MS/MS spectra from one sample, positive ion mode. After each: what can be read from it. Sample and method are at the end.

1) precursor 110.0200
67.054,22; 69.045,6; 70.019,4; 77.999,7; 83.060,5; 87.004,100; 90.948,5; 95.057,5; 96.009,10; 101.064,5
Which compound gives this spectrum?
Reads as magnesium adduct ion (MgC2H4N3O+). A better scan would help confirm this. Observed at 3.9 min.

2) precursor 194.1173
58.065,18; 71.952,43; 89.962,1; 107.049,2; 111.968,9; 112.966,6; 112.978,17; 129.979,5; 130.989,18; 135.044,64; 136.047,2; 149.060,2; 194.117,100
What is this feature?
Likely formula C11H16NO2 ([M]+, ion C11H16NO2+). Observed at 3.8 min.

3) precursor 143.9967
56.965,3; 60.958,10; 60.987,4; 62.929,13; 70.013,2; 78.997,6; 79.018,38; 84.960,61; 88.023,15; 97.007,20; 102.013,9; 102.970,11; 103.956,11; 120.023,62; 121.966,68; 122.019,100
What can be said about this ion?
Reads as inorganic or metal-containing ion. A better scan would help confirm this. Observed at 4.2 min.

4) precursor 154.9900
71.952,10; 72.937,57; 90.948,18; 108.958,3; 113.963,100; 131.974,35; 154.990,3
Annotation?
Reads as inorganic or metal-containing ion. Observed at 3.6 min.

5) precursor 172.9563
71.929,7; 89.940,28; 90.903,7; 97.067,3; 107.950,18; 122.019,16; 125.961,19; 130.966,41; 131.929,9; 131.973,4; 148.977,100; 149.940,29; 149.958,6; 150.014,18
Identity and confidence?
Reads as inorganic or metal-containing ion. Observed at 4.4 min.

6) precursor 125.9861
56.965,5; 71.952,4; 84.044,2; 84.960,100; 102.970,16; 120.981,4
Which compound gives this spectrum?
Reads as calcium adduct ion (CaC3H4NO2+). Observed at 3.9 min.

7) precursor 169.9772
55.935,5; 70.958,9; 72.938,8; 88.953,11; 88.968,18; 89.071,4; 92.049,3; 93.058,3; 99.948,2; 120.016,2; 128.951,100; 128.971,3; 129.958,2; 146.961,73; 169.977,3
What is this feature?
Reads as inorganic or metal-containing ion. Observed at 4.2 min.

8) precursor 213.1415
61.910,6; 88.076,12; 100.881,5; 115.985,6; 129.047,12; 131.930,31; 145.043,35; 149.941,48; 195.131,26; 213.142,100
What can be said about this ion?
Reads as inorganic or metal-containing ion. A better scan would help confirm this. Observed at 3.6 min.

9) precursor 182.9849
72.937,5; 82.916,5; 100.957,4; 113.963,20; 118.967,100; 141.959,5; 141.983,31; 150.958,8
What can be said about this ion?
Reads as inorganic or metal-containing ion. Observed at 4.1 min.

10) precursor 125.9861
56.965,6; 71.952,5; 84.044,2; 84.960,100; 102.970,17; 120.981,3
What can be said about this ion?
Reads as calcium adduct ion (CaC3H4NO2+). Observed at 4.2 min.

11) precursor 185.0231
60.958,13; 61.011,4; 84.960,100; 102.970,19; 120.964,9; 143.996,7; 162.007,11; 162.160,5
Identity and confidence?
Reads as inorganic or metal-containing ion. Observed at 3.7 min.

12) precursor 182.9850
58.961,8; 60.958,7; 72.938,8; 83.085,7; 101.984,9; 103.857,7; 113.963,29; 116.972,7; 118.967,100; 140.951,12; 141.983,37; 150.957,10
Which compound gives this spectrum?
Reads as inorganic or metal-containing ion. Observed at 3.8 min.

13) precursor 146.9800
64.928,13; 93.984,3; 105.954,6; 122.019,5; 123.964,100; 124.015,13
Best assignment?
Reads as inorganic or metal-containing ion. A better scan would help confirm this. Observed at 4.3 min.

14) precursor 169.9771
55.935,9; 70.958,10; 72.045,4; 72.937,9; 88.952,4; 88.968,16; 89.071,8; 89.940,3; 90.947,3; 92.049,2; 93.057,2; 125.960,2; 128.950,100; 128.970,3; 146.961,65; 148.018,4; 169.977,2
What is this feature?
Reads as inorganic or metal-containing ion. Observed at 3.7 min.

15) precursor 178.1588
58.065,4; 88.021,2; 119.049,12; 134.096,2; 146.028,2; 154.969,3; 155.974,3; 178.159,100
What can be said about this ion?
Best ion formula, uncertain: C12H20N+. Observed at 3.9 min.

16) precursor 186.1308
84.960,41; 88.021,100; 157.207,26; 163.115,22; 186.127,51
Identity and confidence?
Likely formula C10H19NS ([M+H]+, ion C10H20NS+). A better scan would help confirm this. Observed at 3.9 min.
Peaks:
m/z 88.021 C3H6NS+

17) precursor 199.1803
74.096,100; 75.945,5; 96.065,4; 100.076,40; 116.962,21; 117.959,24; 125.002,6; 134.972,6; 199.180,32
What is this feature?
Likely formula C11H22N2O ([M+H]+, ion C11H23N2O+). A better scan would help confirm this. Observed at 4.0 min.
Possible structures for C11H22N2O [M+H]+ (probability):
3-cyclohexyl-1,1-diethylurea, CCN(CC)C(=O)NC1CCCCC1, p=0.31
not listed, p=0.69
Peaks:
m/z 74.096 C4H12N+
m/z 100.076 C5H10NO+
m/z 199.180 C11H23N2O+ (precursor)

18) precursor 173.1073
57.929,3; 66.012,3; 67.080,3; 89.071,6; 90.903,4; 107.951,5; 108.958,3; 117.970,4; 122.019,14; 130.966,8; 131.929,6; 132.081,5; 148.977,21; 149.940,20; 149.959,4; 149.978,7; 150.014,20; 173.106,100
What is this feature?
Reads as inorganic or metal-containing ion. A better scan would help confirm this. Observed at 3.9 min.

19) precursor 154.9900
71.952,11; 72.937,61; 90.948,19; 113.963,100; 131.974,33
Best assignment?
Reads as inorganic or metal-containing ion. Observed at 4.3 min.

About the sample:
Acquired on: Q Exactive
Run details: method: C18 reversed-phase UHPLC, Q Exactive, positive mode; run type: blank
Study: SEED - Rat Cecum
Keywords: SEED, CMI, rat, cecum
